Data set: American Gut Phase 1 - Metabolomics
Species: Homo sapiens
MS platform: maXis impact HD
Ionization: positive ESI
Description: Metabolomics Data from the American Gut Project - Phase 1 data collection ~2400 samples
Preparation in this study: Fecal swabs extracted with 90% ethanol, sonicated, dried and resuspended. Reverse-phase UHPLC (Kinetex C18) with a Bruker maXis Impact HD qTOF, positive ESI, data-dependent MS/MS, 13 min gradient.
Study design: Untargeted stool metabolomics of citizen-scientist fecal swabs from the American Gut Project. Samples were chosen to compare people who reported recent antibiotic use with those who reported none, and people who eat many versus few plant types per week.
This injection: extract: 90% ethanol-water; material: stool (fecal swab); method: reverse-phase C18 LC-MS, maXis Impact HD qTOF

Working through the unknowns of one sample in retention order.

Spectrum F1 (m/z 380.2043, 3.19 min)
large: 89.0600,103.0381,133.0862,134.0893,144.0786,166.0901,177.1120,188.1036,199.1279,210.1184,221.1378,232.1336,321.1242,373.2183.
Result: Small ions: 133.0862 C6H13O3+, 89.0600 C4H9O2+. Commonly read as 133.0862 (polyethylene glycol unit), 89.0600 (polyethylene glycol unit), though other structures fit. No confident formula. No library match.

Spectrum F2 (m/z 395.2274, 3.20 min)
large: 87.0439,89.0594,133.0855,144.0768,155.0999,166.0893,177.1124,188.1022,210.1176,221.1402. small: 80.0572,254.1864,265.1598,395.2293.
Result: Ion formula probably C18H35O9+. Another ion of the same compound would help confirm this. Confidence 0.63.
Fragment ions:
87.0439 = C4H7O2+
89.0594 = C4H9O2+
133.0855 = C6H13O3+
177.1124 = C8H17O4+
395.2293 = C18H35O9+ precursor

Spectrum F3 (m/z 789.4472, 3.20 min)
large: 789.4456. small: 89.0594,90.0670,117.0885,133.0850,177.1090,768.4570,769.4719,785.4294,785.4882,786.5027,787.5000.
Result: Ion formula C34H70NaO18+; adduct and structure open. Another ion of the same compound would help confirm this.

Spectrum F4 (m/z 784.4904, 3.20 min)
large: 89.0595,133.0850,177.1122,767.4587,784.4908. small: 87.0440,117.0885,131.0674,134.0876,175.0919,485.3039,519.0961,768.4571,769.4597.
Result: Ion formula probably C34H74NO18+. A better scan would help confirm this. Confidence 0.74.
Fragment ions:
87.0440 = C4H7O2+
89.0595 = C4H9O2+
133.0850 = C6H13O3+
177.1122 = C8H17O4+
768.4571 = C33H70NO18+ (CH4 lost)
784.4908 = C34H74NO18+ precursor

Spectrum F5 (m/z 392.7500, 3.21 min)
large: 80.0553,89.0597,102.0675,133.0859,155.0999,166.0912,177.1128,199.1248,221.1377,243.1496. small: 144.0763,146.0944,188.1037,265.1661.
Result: Small ions: 144.0763 C5H10N3O2+, 133.0859 C6H13O3+, 89.0597 C4H9O2+. Commonly read as 133.0859 (polyethylene glycol unit), 89.0597 (polyethylene glycol unit), though other structures fit. No confident formula. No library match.

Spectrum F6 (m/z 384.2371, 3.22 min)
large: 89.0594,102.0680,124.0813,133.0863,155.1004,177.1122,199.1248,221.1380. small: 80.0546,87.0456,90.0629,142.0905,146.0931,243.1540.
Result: Ion formula probably C20H34NO6+. Another ion of the same compound would help confirm this. Confidence 0.51.
Fragment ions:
89.0594 = C4H9O2+
133.0863 = C6H13O3+
177.1122 = C8H17O4+
221.1380 = C10H21O5+

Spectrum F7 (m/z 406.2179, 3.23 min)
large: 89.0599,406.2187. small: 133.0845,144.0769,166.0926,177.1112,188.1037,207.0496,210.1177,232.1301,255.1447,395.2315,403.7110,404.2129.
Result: Reads as magnesium adduct ion (MgC16H35N4O4Cl+). Confidence 0.51.

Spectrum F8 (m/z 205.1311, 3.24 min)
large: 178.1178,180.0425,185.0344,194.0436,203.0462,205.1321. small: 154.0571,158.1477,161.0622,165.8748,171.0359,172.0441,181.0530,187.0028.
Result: Ion formula C10H18N2NaO+; adduct and structure open. A better scan would help confirm this. Much of the strong signal is not assigned to this ion.

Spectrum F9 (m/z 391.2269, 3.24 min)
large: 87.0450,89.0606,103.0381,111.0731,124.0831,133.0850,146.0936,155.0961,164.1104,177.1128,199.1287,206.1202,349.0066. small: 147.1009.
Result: Reads as magnesium adduct ion (MgC14H36N2O7Na+). Confidence 0.58.

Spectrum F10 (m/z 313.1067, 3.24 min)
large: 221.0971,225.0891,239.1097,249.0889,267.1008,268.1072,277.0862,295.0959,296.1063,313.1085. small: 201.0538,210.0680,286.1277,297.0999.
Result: Likely formula C18H16O5 ([M+H]+, ion C18H17O5+). A better scan would help confirm this. Confidence 0.73.
Fragment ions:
201.0538 = C12H9O3+
221.0971 = C16H13O+ (C2H4O4 lost)
267.1008 = C17H15O3+ (CH2O2 lost)
277.0862 = C18H13O3+ (2 H2O lost)
295.0959 = C18H15O4+ (H2O lost)
313.1085 = C18H17O5+ precursor

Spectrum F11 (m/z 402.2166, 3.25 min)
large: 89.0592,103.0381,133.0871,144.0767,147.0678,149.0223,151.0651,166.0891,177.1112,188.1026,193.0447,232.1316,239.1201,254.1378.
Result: Reads as magnesium adduct ion (MgC12H34N4O9+). Confidence 0.68.

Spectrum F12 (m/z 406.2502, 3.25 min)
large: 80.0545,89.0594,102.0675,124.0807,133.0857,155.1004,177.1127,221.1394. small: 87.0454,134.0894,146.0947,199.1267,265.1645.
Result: Small ions: 133.0857 C6H13O3+, 89.0594 C4H9O2+. Commonly read as 133.0857 (polyethylene glycol unit), 89.0594 (polyethylene glycol unit), though other structures fit. No confident formula. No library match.

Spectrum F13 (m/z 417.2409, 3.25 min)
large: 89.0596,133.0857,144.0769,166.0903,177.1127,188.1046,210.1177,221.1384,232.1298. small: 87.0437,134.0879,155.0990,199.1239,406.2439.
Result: Small ions: 144.0769 C5H10N3O2+, 133.0857 C6H13O3+, 89.0596 C4H9O2+, 87.0437 C4H7O2+. Commonly read as 133.0857 (polyethylene glycol unit), 89.0596 (polyethylene glycol unit), though other structures fit. No confident formula. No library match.

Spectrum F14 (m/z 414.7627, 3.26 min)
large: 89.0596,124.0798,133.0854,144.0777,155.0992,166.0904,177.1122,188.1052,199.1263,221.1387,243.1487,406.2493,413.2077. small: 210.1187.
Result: Small ions: 89.0596 C4H9O2+. Commonly read as 89.0596 (polyethylene glycol unit), though other structures fit. No confident formula. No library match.

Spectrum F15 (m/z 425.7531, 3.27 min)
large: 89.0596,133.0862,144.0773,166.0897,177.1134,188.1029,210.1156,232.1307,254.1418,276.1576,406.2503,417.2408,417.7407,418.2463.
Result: Small ions: 133.0862 C6H13O3+, 89.0596 C4H9O2+. Commonly read as 133.0862 (polyethylene glycol unit), 89.0596 (polyethylene glycol unit), though other structures fit. No confident formula. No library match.

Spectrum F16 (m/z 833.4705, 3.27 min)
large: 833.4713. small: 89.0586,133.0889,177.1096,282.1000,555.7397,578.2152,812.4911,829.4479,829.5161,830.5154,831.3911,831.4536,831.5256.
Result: Ion formula probably C36H74NaO19+. Another ion of the same compound would help confirm this.

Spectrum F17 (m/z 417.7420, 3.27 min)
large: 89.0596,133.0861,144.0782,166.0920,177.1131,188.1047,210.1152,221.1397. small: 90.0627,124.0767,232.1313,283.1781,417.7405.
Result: Small ions: 133.0861 C6H13O3+, 89.0596 C4H9O2+. Commonly read as 133.0861 (polyethylene glycol unit), 89.0596 (polyethylene glycol unit), though other structures fit. No confident formula. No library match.

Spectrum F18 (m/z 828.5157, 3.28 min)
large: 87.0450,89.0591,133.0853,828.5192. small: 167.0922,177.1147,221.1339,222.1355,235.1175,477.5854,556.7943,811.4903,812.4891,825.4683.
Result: Ion formula probably C36H78NO19+. A better scan would help confirm this. Confidence 0.73.
Fragment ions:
87.0450 = C4H7O2+
89.0591 = C4H9O2+
133.0853 = C6H13O3+
167.0922 = C6H15O5+
177.1147 = C11H15NO+•
235.1175 = C10H19O6+
811.4903 = C36H75O19+ (NH3 lost)
828.5192 = C36H78NO19+ precursor

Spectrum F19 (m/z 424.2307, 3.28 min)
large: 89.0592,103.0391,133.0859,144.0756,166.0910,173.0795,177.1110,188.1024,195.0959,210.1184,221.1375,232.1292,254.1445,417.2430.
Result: Reads as magnesium adduct ion (MgC16H37N4O5Cl+). Confidence 0.66.

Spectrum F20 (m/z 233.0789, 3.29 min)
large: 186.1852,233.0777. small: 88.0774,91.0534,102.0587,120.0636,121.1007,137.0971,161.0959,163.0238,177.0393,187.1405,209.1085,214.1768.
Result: Ion formula probably C11H14NaO4+. A better scan would help confirm this.

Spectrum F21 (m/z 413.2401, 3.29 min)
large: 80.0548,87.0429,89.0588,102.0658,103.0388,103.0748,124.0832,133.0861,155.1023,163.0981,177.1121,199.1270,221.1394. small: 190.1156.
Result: Reads as magnesium adduct ion (MgC15H39N3O6S+). Confidence 0.61.

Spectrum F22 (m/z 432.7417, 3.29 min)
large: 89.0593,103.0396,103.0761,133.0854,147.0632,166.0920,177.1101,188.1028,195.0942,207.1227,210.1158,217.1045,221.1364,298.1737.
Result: Small ions: 89.0593 C4H9O2+. Commonly read as 89.0593 (polyethylene glycol unit), though other structures fit. No confident formula. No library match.

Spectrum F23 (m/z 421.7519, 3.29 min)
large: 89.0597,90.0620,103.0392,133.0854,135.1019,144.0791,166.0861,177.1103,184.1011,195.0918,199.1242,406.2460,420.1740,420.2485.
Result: Small ions: 135.1019 C6H15O3+, 103.0392 C4H7O3+, 89.0597 C4H9O2+. Commonly read as 89.0597 (polyethylene glycol unit), though other structures fit. No confident formula. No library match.

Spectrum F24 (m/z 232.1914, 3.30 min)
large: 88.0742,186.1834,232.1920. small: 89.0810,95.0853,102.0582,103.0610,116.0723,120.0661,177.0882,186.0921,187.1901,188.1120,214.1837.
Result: Ion formula C12H26NO3+; adduct and structure open. A better scan would help confirm this.

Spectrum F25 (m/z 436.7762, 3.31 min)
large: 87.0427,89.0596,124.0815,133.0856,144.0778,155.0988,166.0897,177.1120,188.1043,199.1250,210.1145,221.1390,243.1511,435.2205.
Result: Small ions: 133.0856 C6H13O3+, 89.0596 C4H9O2+. Commonly read as 133.0856 (polyethylene glycol unit), 89.0596 (polyethylene glycol unit), though other structures fit. No confident formula. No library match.

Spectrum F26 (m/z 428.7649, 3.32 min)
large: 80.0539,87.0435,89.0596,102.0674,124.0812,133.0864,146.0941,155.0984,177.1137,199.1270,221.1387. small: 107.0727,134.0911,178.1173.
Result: Small ions: 133.0864 C6H13O3+, 89.0596 C4H9O2+. Commonly read as 133.0864 (polyethylene glycol unit), 89.0596 (polyethylene glycol unit), though other structures fit. No confident formula. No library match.

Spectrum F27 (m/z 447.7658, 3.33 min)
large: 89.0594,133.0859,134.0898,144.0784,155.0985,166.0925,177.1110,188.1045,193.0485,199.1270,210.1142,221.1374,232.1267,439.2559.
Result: Small ions: 133.0859 C6H13O3+, 89.0594 C4H9O2+. Commonly read as 133.0859 (polyethylene glycol unit), 89.0594 (polyethylene glycol unit), though other structures fit. No confident formula. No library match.

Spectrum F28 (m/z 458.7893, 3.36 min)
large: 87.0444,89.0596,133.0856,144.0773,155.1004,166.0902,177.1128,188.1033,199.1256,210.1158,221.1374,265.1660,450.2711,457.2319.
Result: Small ions: 133.0856 C6H13O3+, 89.0596 C4H9O2+, 87.0444 C4H7O2+. Commonly read as 133.0856 (polyethylene glycol unit), 89.0596 (polyethylene glycol unit), though other structures fit. No confident formula. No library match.

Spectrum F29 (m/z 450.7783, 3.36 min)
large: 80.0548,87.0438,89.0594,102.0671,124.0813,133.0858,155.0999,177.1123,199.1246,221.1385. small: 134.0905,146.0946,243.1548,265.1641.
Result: Small ions: 133.0858 C6H13O3+, 89.0594 C4H9O2+, 87.0438 C4H7O2+. Commonly read as 133.0858 (polyethylene glycol unit), 89.0594 (polyethylene glycol unit), though other structures fit. No confident formula. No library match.
